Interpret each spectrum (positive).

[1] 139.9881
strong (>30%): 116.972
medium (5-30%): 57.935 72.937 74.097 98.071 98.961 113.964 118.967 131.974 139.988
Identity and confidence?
Reads as inorganic or metal-containing ion. Confidence 0.80. tR 7.8 min.

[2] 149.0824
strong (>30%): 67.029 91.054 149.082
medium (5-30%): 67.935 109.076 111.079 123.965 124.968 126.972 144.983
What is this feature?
C7H9N4+; most likely C7H8N4 as [M+H]+. No structure assigned. This scan alone may not settle the call. Confidence 0.77. tR 7.8 min.
Fragment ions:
  m/z 67.029 C3H3N2+ (C4H6N2 lost)
  m/z 109.076 C6H9N2+ (CN2 lost)
  m/z 149.082 C7H9N4+ precursor

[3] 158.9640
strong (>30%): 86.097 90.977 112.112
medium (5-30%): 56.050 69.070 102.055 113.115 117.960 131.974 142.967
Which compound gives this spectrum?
Probably not a sample metabolite as such: iron adduct ion, FeC6H3N2+. This scan alone may not settle the call. Confidence 0.92. tR 7.8 min.

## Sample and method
Sample origin: Mus musculus
MS platform: Q-Exactive
Preparation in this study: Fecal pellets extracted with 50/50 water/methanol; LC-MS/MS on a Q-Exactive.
Extract: 50/50 water/methanol
Genotype: LDLR knockout
Time: collection 4
Medium: high-fat diet
Material: feces
Setting: In chamber
Cage: 6
Treatment: intermittent hypoxia (IHH)
Latitude and longitude as deposited: 32.84 N, 117.26 W
Dose: 6 weeks
Study: Mouse Fecal Metabolites
Tags: Mouse, Fecal, Feces
